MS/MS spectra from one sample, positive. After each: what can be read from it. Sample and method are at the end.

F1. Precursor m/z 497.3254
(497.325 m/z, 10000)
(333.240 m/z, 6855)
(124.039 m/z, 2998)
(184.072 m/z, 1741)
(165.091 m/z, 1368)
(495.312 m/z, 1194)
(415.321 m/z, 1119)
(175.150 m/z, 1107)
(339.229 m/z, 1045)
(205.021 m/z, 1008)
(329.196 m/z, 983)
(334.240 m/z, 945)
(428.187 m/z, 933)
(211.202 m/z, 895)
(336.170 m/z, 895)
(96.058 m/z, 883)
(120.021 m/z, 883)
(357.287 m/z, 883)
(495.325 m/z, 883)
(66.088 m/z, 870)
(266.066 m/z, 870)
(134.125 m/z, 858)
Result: Tentative composition C31H45O5+. Eluted at 9.1 min.

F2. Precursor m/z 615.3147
(313.152 m/z, 10000)
(325.152 m/z, 5332)
(202.083 m/z, 4771) [C10H13NNaO2+]
(615.314 m/z, 2683) [C33H44N4NaO6+ precursor]
(314.155 m/z, 1912)
(146.057 m/z, 790) [C7H9NNaO+]
(326.154 m/z, 789)
(490.230 m/z, 761)
(203.086 m/z, 593)
(190.083 m/z, 584) [C9H13NNaO2+]
(281.159 m/z, 523)
(491.233 m/z, 392)
(180.101 m/z, 314)
(367.161 m/z, 309)
Result: Likely Urobilinogen, CCC1=C(C)C(Cc2[nH]c(Cc3[nH]c(CC4NC(=O)C(C)=C4CC)c(C)c3CCC(=O)O)c(CCC(=O)O)c2C)NC1=O (C33H44N4O6, [M+Na]+). Likely class: Tetrapyrroles and derivatives. Eluted at 7.4 min.
Chance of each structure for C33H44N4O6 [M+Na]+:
  Urobilinogen, CCC1=C(C)C(Cc2[nH]c(Cc3[nH]c(CC4NC(=O)C(C)=C4CC)c(C)c3CCC(=O)O)c(CCC(=O)O)c2C)NC1=O (0.72)
  CCC1=C(C)C(Cc2[nH]c(Cc3[nH]c(CC4NC(=O)C(CC)=C4C)c(C)c3CCC(=O)O)c(CCC(=O)O)c2C)NC1=O (0.08)
  other (0.20)

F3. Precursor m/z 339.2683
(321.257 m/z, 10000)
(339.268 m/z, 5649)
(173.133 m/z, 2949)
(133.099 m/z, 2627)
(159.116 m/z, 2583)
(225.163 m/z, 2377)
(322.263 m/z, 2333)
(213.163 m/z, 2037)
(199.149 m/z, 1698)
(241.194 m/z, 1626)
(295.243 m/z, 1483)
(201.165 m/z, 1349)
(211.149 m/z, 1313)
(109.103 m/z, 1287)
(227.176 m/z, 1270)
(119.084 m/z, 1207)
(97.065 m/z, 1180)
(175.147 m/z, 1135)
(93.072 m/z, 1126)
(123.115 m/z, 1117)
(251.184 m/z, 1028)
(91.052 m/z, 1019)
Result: Tentative composition C24H35O+. Eluted at 8.3 min.

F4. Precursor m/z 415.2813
(415.281 m/z, 10000) [C24H40NaO4+ precursor]
(357.277 m/z, 9229)
(201.163 m/z, 6240) [C15H21+]
(413.262 m/z, 4563)
(159.117 m/z, 4304) [C12H15+]
(215.178 m/z, 3958) [C16H23+]
(211.148 m/z, 3687) [C16H19+]
(175.148 m/z, 3611) [C13H19+]
(358.281 m/z, 3445)
(135.118 m/z, 3279)
(121.103 m/z, 3081)
(275.201 m/z, 2900) [C18H27O2+]
(95.087 m/z, 2886)
(165.127 m/z, 2839) [C11H17O+]
(381.316 m/z, 2825)
(133.101 m/z, 2734) [C10H13+]
(181.117 m/z, 2659)
(289.151 m/z, 2629)
(261.185 m/z, 2612) [C17H25O2+]
(195.138 m/z, 2522) [C12H19O2+]
(109.101 m/z, 2507) [C8H13+]
(161.132 m/z, 2507) [C12H17+]
Result: [M+Na]+ of C24H40O4; a weak lead is ChenoDeoxyCholic acid, CC(CCC(=O)O)C1CCC2C3C(O)CC4CC(O)CCC4(C)C3CCC12C or something close to it. Eluted at 7.6 min.

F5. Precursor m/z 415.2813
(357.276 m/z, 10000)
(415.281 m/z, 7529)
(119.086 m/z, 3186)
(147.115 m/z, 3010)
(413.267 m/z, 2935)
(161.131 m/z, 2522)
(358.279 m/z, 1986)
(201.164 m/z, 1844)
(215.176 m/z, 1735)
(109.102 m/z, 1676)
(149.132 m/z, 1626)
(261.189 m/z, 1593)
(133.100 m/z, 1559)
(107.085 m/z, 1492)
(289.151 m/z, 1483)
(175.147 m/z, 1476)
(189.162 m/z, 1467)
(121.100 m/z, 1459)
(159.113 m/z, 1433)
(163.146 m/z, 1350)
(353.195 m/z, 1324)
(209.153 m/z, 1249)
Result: Likely ChenoDeoxyCholic acid, CC(CCC(=O)O)C1CCC2C3C(O)CC4CC(O)CCC4(C)C3CCC12C or a close isomer (C24H40O4, [M+Na]+). Eluted at 7.7 min.

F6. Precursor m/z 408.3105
(309.257 m/z, 10000) [C23H33+ (loss of CH9NO4)]
(355.261 m/z, 8130) [C24H35O2+ (loss of 2 H2O + NH3)]
(337.253 m/z, 5522) [C24H33O+ (loss of H9NO3)]
(356.264 m/z, 4514)
(145.101 m/z, 3008) [C11H13+]
(147.117 m/z, 2703)
(310.262 m/z, 2688)
(373.273 m/z, 2688) [C24H37O3+ (loss of H2O + NH3)]
(357.274 m/z, 2666)
(149.134 m/z, 2598)
(215.181 m/z, 2115)
(201.163 m/z, 1997) [C15H21+]
(199.146 m/z, 1871)
(159.116 m/z, 1833) [C12H15+]
(119.085 m/z, 1530) [C9H11+]
(203.139 m/z, 1477)
(193.118 m/z, 1470)
(227.177 m/z, 1455)
(161.132 m/z, 1448) [C12H17+]
(338.254 m/z, 1448)
(133.101 m/z, 1440) [C10H13+]
(185.130 m/z, 1426)
Result: [M+NH4]+ of C24H38O4; best candidate, uncertain: 12-Ketolithocholic acid, CC(CCC(=O)O)C1CCC2C3CCC4CC(O)CCC4(C)C3CC(=O)C12C. Likely class: Steroids and steroid derivatives. Eluted at 7.8 min.
Chance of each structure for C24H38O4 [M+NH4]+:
  12-Ketolithocholic acid, CC(CCC(=O)O)C1CCC2C3CCC4CC(O)CCC4(C)C3CC(=O)C12C (0.56)
  7beta-Hydroxy-12-oxo-5beta-cholan-24-oic Acid, CC(CCC(=O)O)C1CCC2C3C(O)CC4CCCCC4(C)C3CC(=O)C12C (0.06)
  7alpha-hydroxy-3-oxo-5beta-cholan-24-oate, CC(CCC(=O)O)C1CCC2C3C(O)CC4CC(=O)CCC4(C)C3CCC12C (0.06)
  other (0.32)

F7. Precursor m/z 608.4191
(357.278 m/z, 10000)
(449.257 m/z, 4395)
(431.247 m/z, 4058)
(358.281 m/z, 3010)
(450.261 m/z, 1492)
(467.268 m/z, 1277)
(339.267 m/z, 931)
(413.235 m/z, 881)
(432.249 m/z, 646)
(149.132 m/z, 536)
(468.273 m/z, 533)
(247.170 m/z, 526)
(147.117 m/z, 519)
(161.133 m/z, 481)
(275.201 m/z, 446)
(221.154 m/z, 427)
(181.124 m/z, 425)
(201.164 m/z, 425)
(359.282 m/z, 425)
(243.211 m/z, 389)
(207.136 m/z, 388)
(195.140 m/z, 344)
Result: Small ions: 149.132 C11H17+, 147.117 C11H15+. No formula scored well. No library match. Eluted at 8.3 min.

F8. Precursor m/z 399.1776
(357.279 m/z, 10000)
(399.177 m/z, 4819) [C21H28NaO6+ precursor]
(135.116 m/z, 4158) [C10H15+]
(147.117 m/z, 4133) [C11H15+]
(133.100 m/z, 3845) [C10H13+]
(121.102 m/z, 3333)
(145.099 m/z, 3208)
(175.147 m/z, 2883) [C13H19+]
(275.200 m/z, 2795) [C18H27O2+]
(119.086 m/z, 2634) [C9H11+]
(109.102 m/z, 2598)
(107.083 m/z, 2534)
(173.131 m/z, 2397) [C13H17+]
(215.177 m/z, 2372)
(339.266 m/z, 2372)
(241.197 m/z, 2135)
(397.307 m/z, 2123)
(181.123 m/z, 2109) [C11H17O2+]
(358.280 m/z, 2085)
(238.257 m/z, 1873)
(221.153 m/z, 1636) [C14H21O2+]
(159.118 m/z, 1560)
Result: Tentative composition C21H28NaO6+. Eluted at 8.5 min.

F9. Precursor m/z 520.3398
(184.072 m/z, 10000) [C5H15NO4P+]
(104.107 m/z, 1862) [C5H14NO+]
(520.332 m/z, 1613) [C26H51NO7P+ precursor]
(124.998 m/z, 1239)
(517.344 m/z, 946)
(258.115 m/z, 674)
(384.679 m/z, 652)
(325.217 m/z, 638)
(341.234 m/z, 623)
(423.341 m/z, 601)
(185.080 m/z, 587) [C9H13O4+]
(295.199 m/z, 587)
(373.229 m/z, 572)
(245.231 m/z, 557)
(205.124 m/z, 550)
(163.156 m/z, 543)
(461.267 m/z, 543) [C23H42O7P+ (loss of C3H9N)]
(80.904 m/z, 535)
(158.068 m/z, 535)
(280.158 m/z, 535)
(431.248 m/z, 535)
(275.152 m/z, 528)
Result: Tentatively the lipid LPC 18:2 (C26H50NO7P, [M+H]+). Eluted at 8.8 min.

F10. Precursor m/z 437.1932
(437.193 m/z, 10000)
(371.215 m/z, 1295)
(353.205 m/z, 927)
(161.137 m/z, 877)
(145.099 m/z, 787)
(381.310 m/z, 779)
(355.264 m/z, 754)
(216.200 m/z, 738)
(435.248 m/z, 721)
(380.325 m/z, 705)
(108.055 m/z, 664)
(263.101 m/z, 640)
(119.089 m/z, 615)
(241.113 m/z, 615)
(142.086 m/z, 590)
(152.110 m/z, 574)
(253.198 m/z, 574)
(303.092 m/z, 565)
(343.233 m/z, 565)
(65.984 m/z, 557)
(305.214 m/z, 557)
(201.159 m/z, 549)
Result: Tentative composition C24H30NaO6+. This scan alone may not settle the call. Eluted at 8.0 min.

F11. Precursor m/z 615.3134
(313.151 m/z, 10000)
(413.234 m/z, 6470)
(325.151 m/z, 4529)
(493.191 m/z, 4451)
(202.084 m/z, 4438)
(395.221 m/z, 4126)
(414.238 m/z, 3689)
(615.319 m/z, 3083) [C33H44N4NaO6+ precursor]
(511.204 m/z, 2837)
(431.243 m/z, 2163)
(494.186 m/z, 2018)
(136.920 m/z, 1917)
(172.941 m/z, 1895)
(314.156 m/z, 1895)
(155.073 m/z, 1838) [C11H9N+•]
(161.131 m/z, 1614)
(154.930 m/z, 1503)
(367.162 m/z, 1469)
(201.161 m/z, 1300)
(396.230 m/z, 1300)
(177.946 m/z, 1256)
(541.335 m/z, 1256)
Result: Ion C33H44N4NaO6+, likely [M+Na]+ of C33H44N4O6; structure open. Eluted at 7.6 min.
Chance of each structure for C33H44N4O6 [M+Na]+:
  Urobilinogen, CCC1=C(C)C(Cc2[nH]c(Cc3[nH]c(CC4NC(=O)C(C)=C4CC)c(C)c3CCC(=O)O)c(CCC(=O)O)c2C)NC1=O (0.47)
  other (0.53)

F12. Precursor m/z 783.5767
(357.279 m/z, 10000) [C24H37O2+]
(355.263 m/z, 3984) [C24H35O2+]
(373.274 m/z, 3027) [C24H37O3+]
(358.282 m/z, 2141)
(339.268 m/z, 1342) [C24H35O+]
(337.252 m/z, 1083) [C24H33O+]
(356.266 m/z, 1082)
(391.284 m/z, 1070) [C24H39O4+]
(374.276 m/z, 811)
(375.288 m/z, 763) [C24H39O3+]
(247.168 m/z, 332)
(321.256 m/z, 319)
Result: [M+H]+ of C48H78O8; a weak lead is CC(CCC(=O)O)C1CCC2C3C(O)CC4CC(OC(=O)CCC(C)C5CCC6C7C(O)CC8CC(O)CCC8(C)C7CC(O)C56C)CCC4(C)C3CCC12C or something close to it. Eluted at 7.8 min.
Chance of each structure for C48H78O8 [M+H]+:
  CC(CCC(=O)O)C1CCC2C3C(O)CC4CC(OC(=O)CCC(C)C5CCC6C7C(O)CC8CC(O)CCC8(C)C7CC(O)C56C)CCC4(C)C3CCC12C (0.26)
  CC(CCC(=O)OC1CCC2(C)C(C1)CC(O)C1C2CC(O)C2(C)C(C(C)CCC(=O)O)CCC12)C1CCC2C3CCC4CC(O)CCC4(C)C3CC(O)C12C (0.10)
  CC(CCC(=O)OC1CCC2(C)C(C1)CC(O)C1C2CC(O)C2(C)C(C(C)CCC(=O)O)CCC12)C1CCC2C3C(O)CC4CC(O)CCC4(C)C3CCC12C (0.07)
  other (0.57)

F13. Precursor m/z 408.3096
(355.263 m/z, 10000) [C24H35O2+ (loss of 2 H2O + NH3)]
(309.256 m/z, 8169) [C23H33+ (loss of CH9NO4)]
(337.252 m/z, 6831) [C24H33O+ (loss of H9NO3)]
(373.276 m/z, 4407)
(145.101 m/z, 4343) [C11H13+]
(319.239 m/z, 3118) [C24H31+ (loss of H11NO4)]
(310.263 m/z, 3105) [C23H34+•]
(356.266 m/z, 2732)
(147.117 m/z, 2603) [C11H15+]
(163.145 m/z, 2487)
(133.101 m/z, 2435) [C10H13+]
(109.104 m/z, 2319)
(173.093 m/z, 2062)
(143.087 m/z, 1946)
(261.186 m/z, 1946)
(374.273 m/z, 1934)
(199.148 m/z, 1920) [C15H19+]
(201.164 m/z, 1881) [C15H21+]
(215.179 m/z, 1881) [C16H23+]
(357.280 m/z, 1855)
(119.086 m/z, 1816) [C9H11+]
(228.183 m/z, 1675)
Result: [M+NH4]+ of C24H38O4; best candidate, uncertain: 12-Ketolithocholic acid, CC(CCC(=O)O)C1CCC2C3CCC4CC(O)CCC4(C)C3CC(=O)C12C. Likely class: Steroids and steroid derivatives. Eluted at 7.9 min.
Chance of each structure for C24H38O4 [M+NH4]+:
  12-Ketolithocholic acid, CC(CCC(=O)O)C1CCC2C3CCC4CC(O)CCC4(C)C3CC(=O)C12C (0.54)
  7beta-Hydroxy-12-oxo-5beta-cholan-24-oic Acid, CC(CCC(=O)O)C1CCC2C3C(O)CC4CCCCC4(C)C3CC(=O)C12C (0.07)
  3a,7k-chenodeoxy-cholic-acid, CC(CCC(=O)O)C1CCC2C3C(=O)CC4CC(O)CCC4(C)C3CCC12C (0.06)
  other (0.33)

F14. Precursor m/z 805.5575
(415.282 m/z, 10000)
(413.266 m/z, 2705)
(416.284 m/z, 2644)
(414.269 m/z, 695)
(357.278 m/z, 649) [C24H37O2+]
(355.262 m/z, 400) [C24H35O2+]
(417.288 m/z, 380)
(373.276 m/z, 323)
Result: Tentative composition C48H78NaO8+. Likely class: Steroids and steroid derivatives. Eluted at 7.7 min.
Chance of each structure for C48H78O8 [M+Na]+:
  CC(CCC(=O)OC1CCC2(C)C(C1)CC(O)C1C2CC(O)C2(C)C(C(C)CCC(=O)O)CCC12)C1CCC2C3CCC4CC(O)CCC4(C)C3CC(O)C12C (0.13)
  CC(CCC(=O)OC1CCC2(C)C(C1)CC(O)C1C2CC(O)C2(C)C(C(C)CCC(=O)O)CCC12)C1CCC2C3C(O)CC4CC(O)CCC4(C)C3CCC12C (0.11)
  other (0.76)

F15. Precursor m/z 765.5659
(357.278 m/z, 10000) [C24H37O2+]
(355.262 m/z, 5806) [C24H35O2+]
(373.273 m/z, 4109) [C24H37O3+]
(358.282 m/z, 2429)
(337.251 m/z, 2162) [C24H33O+]
(356.265 m/z, 1467)
(391.282 m/z, 1279) [C24H39O4+]
(374.276 m/z, 1147)
(339.269 m/z, 787)
(261.183 m/z, 522) [C17H25O2+]
(359.284 m/z, 492)
(375.286 m/z, 492) [C24H39O3+]
(247.170 m/z, 481) [C16H23O2+]
(321.258 m/z, 442) [C24H33+]
(135.116 m/z, 412) [C10H15+]
(215.178 m/z, 363)
(147.115 m/z, 362)
(319.242 m/z, 346)
(275.201 m/z, 333)
(338.254 m/z, 333)
(175.146 m/z, 321)
(229.194 m/z, 321)
Result: Tentative composition C48H77O7+. Eluted at 7.7 min.

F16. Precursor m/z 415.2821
(415.282 m/z, 10000) [C24H40NaO4+ precursor]
(119.085 m/z, 8394) [C9H11+]
(357.279 m/z, 5659) [C24H37O2+ (loss of H3NaO2)]
(133.102 m/z, 3601)
(107.086 m/z, 3555) [C8H11+]
(161.130 m/z, 3215)
(358.283 m/z, 3091)
(145.101 m/z, 2969) [C11H13+]
(149.132 m/z, 2844) [C11H17+]
(413.232 m/z, 2720)
(187.144 m/z, 2566)
(147.116 m/z, 2427) [C11H15+]
(395.218 m/z, 2133)
(135.115 m/z, 2025)
(177.127 m/z, 2009) [C12H17O+]
(209.154 m/z, 1979) [C13H21O2+]
(197.130 m/z, 1870)
(207.133 m/z, 1854)
(195.135 m/z, 1731) [C10H20NaO2+]
(275.203 m/z, 1669)
(177.159 m/z, 1654)
(396.222 m/z, 1592)
Result: Likely ChenoDeoxyCholic acid, CC(CCC(=O)O)C1CCC2C3C(O)CC4CC(O)CCC4(C)C3CCC12C or a close isomer (C24H40O4, [M+Na]+). Eluted at 8.2 min.
Chance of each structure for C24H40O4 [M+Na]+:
  Hyodeoxycholic acid, CC(CCC(=O)O)C1CCC2C3CC(O)C4CC(O)CCC4(C)C3CCC12C (0.07)
  Deoxycholic acid, CC(CCC(=O)O)C1CCC2C3CCC4CC(O)CCC4(C)C3CC(O)C12C (0.04)
  ChenoDeoxyCholic acid, CC(CCC(=O)O)C1CCC2C3C(O)CC4CC(O)CCC4(C)C3CCC12C (0.04)
  other (0.85)

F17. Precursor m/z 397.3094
(357.279 m/z, 10000) [C24H37O2+ (loss of C3H4)]
(133.101 m/z, 6196) [C10H13+]
(397.310 m/z, 4673) [C27H41O2+ precursor]
(175.148 m/z, 3276) [C13H19+]
(247.170 m/z, 3232) [C16H23O2+]
(189.162 m/z, 2920) [C14H21+]
(151.110 m/z, 2720)
(187.149 m/z, 2634)
(215.183 m/z, 2607)
(149.134 m/z, 2522)
(131.086 m/z, 2478) [C10H11+]
(358.285 m/z, 2422) [C24H38O2+•]
(339.265 m/z, 2379)
(147.119 m/z, 2350)
(107.087 m/z, 2208)
(201.165 m/z, 2166)
(145.099 m/z, 2123)
(159.117 m/z, 2123) [C12H15+]
(243.211 m/z, 2051) [C18H27+]
(199.145 m/z, 2037)
(173.130 m/z, 1980)
(161.131 m/z, 1965) [C12H17+]
Result: The ion is C27H41O2+. This scan alone may not settle the call. Eluted at 8.5 min.

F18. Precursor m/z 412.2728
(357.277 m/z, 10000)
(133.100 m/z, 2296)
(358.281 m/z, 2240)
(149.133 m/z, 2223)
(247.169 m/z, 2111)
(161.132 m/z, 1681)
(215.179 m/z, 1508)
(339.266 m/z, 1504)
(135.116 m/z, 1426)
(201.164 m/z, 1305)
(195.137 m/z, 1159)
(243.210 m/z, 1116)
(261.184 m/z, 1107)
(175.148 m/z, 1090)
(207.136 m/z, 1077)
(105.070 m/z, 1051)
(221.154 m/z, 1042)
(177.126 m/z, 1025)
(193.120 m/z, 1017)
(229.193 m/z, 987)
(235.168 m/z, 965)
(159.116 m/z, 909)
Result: Small ions: 161.132 C12H17+, 159.116 C12H15+, 149.133 C11H17+, 135.116 C10H15+, 133.100 C10H13+, 105.070 C8H9+. No formula scored well. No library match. Eluted at 8.4 min.

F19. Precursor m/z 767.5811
(357.278 m/z, 10000) [C24H37O2+]
(377.267 m/z, 5386) [C23H37O4+]
(358.282 m/z, 3218)
(244.214 m/z, 1137)
(378.265 m/z, 1137)
(357.323 m/z, 1113)
(339.260 m/z, 1097)
(376.285 m/z, 983)
(337.249 m/z, 918)
(371.236 m/z, 901) [C27H31O+]
(235.170 m/z, 894) [C15H23O2+]
(375.214 m/z, 877) [C22H31O5+]
(163.150 m/z, 861)
(195.138 m/z, 812) [C12H19O2+]
(181.121 m/z, 788)
(340.276 m/z, 771)
(355.265 m/z, 747)
(379.287 m/z, 747)
(447.236 m/z, 715) [C25H35O7+]
(247.170 m/z, 707) [C16H23O2+]
(109.099 m/z, 641)
(333.173 m/z, 641)
Result: [M+H]+ of C48H78O7; a weak lead is CC(CCC(=O)OC1CCC2(C)C(CCC3C2CC(O)C2(C)C(C(C)CCC(=O)O)CCC32)C1)C1CCC2C3CCC4CC(O)CCC4(C)C3CC(O)C12C or something close to it. Likely class: Steroids and steroid derivatives. Eluted at 8.4 min.

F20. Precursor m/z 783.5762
(357.279 m/z, 10000) [C24H37O2+]
(355.264 m/z, 4966) [C24H35O2+]
(373.274 m/z, 3684) [C24H37O3+]
(358.282 m/z, 2080)
(339.268 m/z, 1460) [C24H35O+]
(391.284 m/z, 1373) [C24H39O4+]
(337.252 m/z, 1310) [C24H33O+]
(356.266 m/z, 1265)
(374.277 m/z, 876)
(375.288 m/z, 736) [C24H39O3+]
(247.168 m/z, 378)
(338.256 m/z, 362)
(392.287 m/z, 356)
Result: [M+H]+ of C48H78O8; a weak lead is CC(CCC(=O)O)C1CCC2C3C(O)CC4CC(OC(=O)CCC(C)C5CCC6C7C(O)CC8CC(O)CCC8(C)C7CC(O)C56C)CCC4(C)C3CCC12C or something close to it. Eluted at 7.7 min.
Chance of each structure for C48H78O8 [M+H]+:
  CC(CCC(=O)O)C1CCC2C3C(O)CC4CC(OC(=O)CCC(C)C5CCC6C7C(O)CC8CC(O)CCC8(C)C7CC(O)C56C)CCC4(C)C3CCC12C (0.26)
  CC(CCC(=O)OC1CCC2(C)C(C1)CC(O)C1C2CC(O)C2(C)C(C(C)CCC(=O)O)CCC12)C1CCC2C3CCC4CC(O)CCC4(C)C3CC(O)C12C (0.10)
  CC(CCC(=O)OC1CCC2(C)C(C1)CC(O)C1C2CC(O)C2(C)C(C(C)CCC(=O)O)CCC12)C1CCC2C3C(O)CC4CC(O)CCC4(C)C3CCC12C (0.07)
  other (0.57)

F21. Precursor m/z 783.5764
(357.279 m/z, 10000) [C24H37O2+]
(355.263 m/z, 6499) [C24H35O2+]
(373.273 m/z, 6094) [C24H37O3+]
(358.281 m/z, 2264)
(391.284 m/z, 2220) [C24H39O4+]
(337.252 m/z, 1952) [C24H33O+]
(339.267 m/z, 1703) [C24H35O+]
(356.266 m/z, 1515)
(374.276 m/z, 1512)
(309.257 m/z, 1095) [C23H33+]
(375.286 m/z, 1011) [C24H39O3+]
(392.286 m/z, 798)
(135.116 m/z, 510) [C10H15+]
(338.254 m/z, 477)
(340.270 m/z, 370)
(161.132 m/z, 347)
(247.169 m/z, 345)
(215.177 m/z, 327)
(261.184 m/z, 315)
Result: [M+H]+ of C48H78O8; a weak lead is CC(CCC(=O)O)C1CCC2C3C(O)CC4CC(OC(=O)CCC(C)C5CCC6C7C(O)CC8CC(O)CCC8(C)C7CC(O)C56C)CCC4(C)C3CCC12C or something close to it. Eluted at 7.8 min.
Chance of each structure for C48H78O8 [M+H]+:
  CC(CCC(=O)O)C1CCC2C3C(O)CC4CC(OC(=O)CCC(C)C5CCC6C7C(O)CC8CC(O)CCC8(C)C7CC(O)C56C)CCC4(C)C3CCC12C (0.26)
  CC(CCC(=O)OC1CCC2(C)C(C1)CC(O)C1C2CC(O)C2(C)C(C(C)CCC(=O)O)CCC12)C1CCC2C3CCC4CC(O)CCC4(C)C3CC(O)C12C (0.10)
  CC(CCC(=O)OC1CCC2(C)C(C1)CC(O)C1C2CC(O)C2(C)C(C(C)CCC(=O)O)CCC12)C1CCC2C3C(O)CC4CC(O)CCC4(C)C3CCC12C (0.07)
  other (0.57)

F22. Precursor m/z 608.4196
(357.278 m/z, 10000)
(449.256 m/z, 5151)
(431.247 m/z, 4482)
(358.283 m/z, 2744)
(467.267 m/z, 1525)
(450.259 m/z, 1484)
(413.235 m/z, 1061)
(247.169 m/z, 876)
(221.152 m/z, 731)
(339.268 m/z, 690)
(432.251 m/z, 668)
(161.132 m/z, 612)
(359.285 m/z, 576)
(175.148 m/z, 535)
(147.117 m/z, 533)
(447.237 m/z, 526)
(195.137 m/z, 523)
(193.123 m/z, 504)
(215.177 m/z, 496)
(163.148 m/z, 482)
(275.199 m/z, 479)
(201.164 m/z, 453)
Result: Small ions: 161.132 C12H17+, 147.117 C11H15+. No formula scored well. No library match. Eluted at 8.4 min.

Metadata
The study covers: Homo sapiens, Rattus norvegicus
Acquired on: maXis
Preparation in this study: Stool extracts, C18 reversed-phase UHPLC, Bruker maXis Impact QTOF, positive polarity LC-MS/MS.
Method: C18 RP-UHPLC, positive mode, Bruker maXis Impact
Material: stool
Project: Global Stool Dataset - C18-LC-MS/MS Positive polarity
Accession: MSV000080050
